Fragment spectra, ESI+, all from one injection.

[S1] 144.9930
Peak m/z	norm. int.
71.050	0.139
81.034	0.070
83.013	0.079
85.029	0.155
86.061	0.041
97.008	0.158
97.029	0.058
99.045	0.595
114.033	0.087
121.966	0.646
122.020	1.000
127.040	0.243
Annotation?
Composition C3H6NaO3S+; not identified further. This ion alone may not settle the call. Much of the strong signal is not assigned to this ion. Retention 3.6 min.

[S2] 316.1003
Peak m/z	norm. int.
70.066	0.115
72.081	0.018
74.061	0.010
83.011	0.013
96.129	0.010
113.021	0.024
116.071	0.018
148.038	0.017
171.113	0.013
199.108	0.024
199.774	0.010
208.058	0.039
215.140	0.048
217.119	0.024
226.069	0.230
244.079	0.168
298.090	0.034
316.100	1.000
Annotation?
[M+Na]+ of C11H19NO8; probably N-Acetylmuramic Acid, CC(=O)NC1C(O)OC(CO)C(O)C1OC(C)C(=O)O or a near isomer. Estimated probability 0.80. Retention 3.5 min.
Peaks:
  316.100 = precursor
  298.090 = C11H17NNaO7+ (H2O lost)
  244.079 = C8H15NNaO6+ (C3H4O2 lost)
  226.069 = C8H13NNaO5+ (C3H6O3 lost)
  208.058 = C8H11NNaO4+
  148.038 = C6H7NNaO2+
  116.071 = C5H10NO2+
  113.021 = C3H6NaO3+
  83.011 = C2H4NaO2+
  72.081 = C4H10N+
  70.066 = C4H8N+
Ranked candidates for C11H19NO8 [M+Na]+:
  N-Acetylmuramic Acid, CC(=O)NC1C(O)OC(CO)C(O)C1OC(C)C(=O)O 61%
  CC(=O)NC1C(O)OC(CO)C(O)C1OC(=O)C(C)O 4%
  2-Acetamido-4-O-(1-carboxyethyl)-2-deoxyglucose, CC(=O)NC1C(O)OC(CO)C(OC(C)C(=O)O)C1O 4%
  something else 31%

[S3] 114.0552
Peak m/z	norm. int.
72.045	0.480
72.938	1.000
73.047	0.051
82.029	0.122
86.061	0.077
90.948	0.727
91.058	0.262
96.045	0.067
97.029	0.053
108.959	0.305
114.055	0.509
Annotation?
Composition C5H8NO2+; not identified further. This scan alone may not settle the call. Much of the strong signal is not assigned to this ion. Retention 3.6 min.

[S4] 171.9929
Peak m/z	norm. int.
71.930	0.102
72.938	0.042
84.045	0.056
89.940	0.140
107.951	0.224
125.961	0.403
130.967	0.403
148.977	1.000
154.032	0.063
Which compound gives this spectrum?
Likely inorganic or metal-containing ion. Estimated probability 0.80. Retention 3.6 min.

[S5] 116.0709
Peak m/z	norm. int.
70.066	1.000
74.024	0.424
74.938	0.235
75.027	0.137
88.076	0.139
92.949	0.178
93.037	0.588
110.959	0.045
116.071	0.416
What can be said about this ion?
Likely Proline, O=C(O)C1CCCN1 (C5H9NO2, [M+H]+). Estimated probability 0.79. Retention 3.6 min.
Peaks:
  116.071 = precursor
  88.076 = C4H10NO+ (CO lost)
  74.024 = C2H4NO2+ (C3H6 lost)
  70.066 = C4H8N+ pyrrolinium (proline/pyrrolidine immonium)
Ranked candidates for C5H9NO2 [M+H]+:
  Proline, O=C(O)C1CCCN1 79%
  something else 21%

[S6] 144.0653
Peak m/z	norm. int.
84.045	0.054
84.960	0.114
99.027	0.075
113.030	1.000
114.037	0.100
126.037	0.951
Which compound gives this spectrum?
Composition C6H10NO3+; not identified further. This scan alone may not settle the call. Retention 3.5 min.

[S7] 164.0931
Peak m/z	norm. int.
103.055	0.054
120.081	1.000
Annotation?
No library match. No confident formula. Small ions: 120.081 C8H10N+, 103.055 C8H7+. Possible markers: 120.081 (phenylalanine immonium). Retention 3.5 min.

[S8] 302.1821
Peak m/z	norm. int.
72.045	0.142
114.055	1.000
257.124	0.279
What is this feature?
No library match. No confident formula. Precursor loses C2H7N to 257.124. Retention 3.5 min.

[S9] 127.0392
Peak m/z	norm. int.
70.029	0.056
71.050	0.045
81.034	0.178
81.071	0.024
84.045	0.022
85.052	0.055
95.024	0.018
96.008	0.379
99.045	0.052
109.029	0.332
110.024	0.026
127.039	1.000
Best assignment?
Tentative composition C6H7O3+. Estimated probability 0.88. Retention 3.5 min.
Peaks:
  127.039 = precursor
  109.029 = C6H5O2+ (H2O lost)
  99.045 = C5H7O2+ (CO lost)
  81.034 = C5H5O+ (CH2O2 lost)
  71.050 = C4H7O+ (C2O2 lost)

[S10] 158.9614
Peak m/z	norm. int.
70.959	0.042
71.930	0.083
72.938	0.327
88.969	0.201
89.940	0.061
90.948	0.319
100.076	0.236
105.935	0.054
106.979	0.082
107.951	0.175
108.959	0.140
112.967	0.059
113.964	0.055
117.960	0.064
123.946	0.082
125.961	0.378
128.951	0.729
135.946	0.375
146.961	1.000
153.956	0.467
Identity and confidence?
Likely inorganic or metal-containing ion. Estimated probability 0.80. Retention 3.5 min.

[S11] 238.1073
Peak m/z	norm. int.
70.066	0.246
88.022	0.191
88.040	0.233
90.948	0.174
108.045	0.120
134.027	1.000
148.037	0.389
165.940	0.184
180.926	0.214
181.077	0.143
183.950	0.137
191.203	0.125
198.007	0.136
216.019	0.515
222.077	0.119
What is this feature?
Tentative composition C12H16NO4+. This scan alone may not settle the call. Much of the strong signal is not assigned to this ion. Retention 3.5 min.

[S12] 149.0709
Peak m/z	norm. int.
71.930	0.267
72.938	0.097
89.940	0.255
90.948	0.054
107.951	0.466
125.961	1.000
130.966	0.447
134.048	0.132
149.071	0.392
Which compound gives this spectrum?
Composition C8H9N2O+; not identified further. This scan alone may not settle the call. Much of the strong signal is not assigned to this ion. Retention 3.5 min.

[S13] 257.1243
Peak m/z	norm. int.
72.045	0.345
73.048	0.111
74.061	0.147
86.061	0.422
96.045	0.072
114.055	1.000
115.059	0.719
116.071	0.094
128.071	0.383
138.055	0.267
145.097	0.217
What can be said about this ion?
Tentative composition C10H17N4O4+. Estimated probability 0.51. Retention 3.5 min.
Peaks:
  145.097 = C6H13N2O2+
  138.055 = C7H8NO2+
  128.071 = C6H10NO2+
  116.071 = C5H10NO2+
  114.055 = C5H8NO2+
  96.045 = C5H6NO+
  86.061 = C4H8NO+
  74.061 = C3H8NO+
  72.045 = C3H6NO+

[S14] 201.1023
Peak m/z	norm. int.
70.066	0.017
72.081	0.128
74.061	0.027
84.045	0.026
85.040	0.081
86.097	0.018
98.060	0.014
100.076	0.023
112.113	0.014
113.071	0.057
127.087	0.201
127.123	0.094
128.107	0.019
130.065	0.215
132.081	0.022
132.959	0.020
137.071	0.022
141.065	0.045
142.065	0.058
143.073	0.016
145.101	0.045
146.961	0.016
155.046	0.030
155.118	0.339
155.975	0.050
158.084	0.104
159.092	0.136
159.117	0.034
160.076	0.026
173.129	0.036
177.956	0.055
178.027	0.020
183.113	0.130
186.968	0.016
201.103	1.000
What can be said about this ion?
Composition C12H13N2O+; not identified further. Retention 3.6 min.

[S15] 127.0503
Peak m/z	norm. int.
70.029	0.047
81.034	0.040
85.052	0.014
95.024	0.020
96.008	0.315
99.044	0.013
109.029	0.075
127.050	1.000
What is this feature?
[M+H]+ of C5H6N2O2; best candidate, uncertain: 2-hydroxy-3-methylpyrimidin-4-one, Cn1c(=O)cc[nH]c1=O. Estimated probability 0.64. Retention 3.5 min.
Peaks:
  127.050 = precursor
  96.008 = C4H2NO2+ (CH5N lost)
  95.024 = C4H3N2O+ (CH4O lost)
  70.029 = C3H4NO+ (C2H3NO lost)
Ranked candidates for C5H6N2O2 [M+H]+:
  2-hydroxy-3-methylpyrimidin-4-one, Cn1c(=O)cc[nH]c1=O 64%
  something else 36%

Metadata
Organism or sample type: Streptomyces scabies
MS platform: Q Exactive
Study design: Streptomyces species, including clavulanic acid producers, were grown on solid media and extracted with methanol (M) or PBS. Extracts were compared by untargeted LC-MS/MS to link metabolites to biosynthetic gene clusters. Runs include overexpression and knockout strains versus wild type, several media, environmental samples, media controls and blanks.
Medium: YMS
Extract: methanol
Genotype: wild type
Title: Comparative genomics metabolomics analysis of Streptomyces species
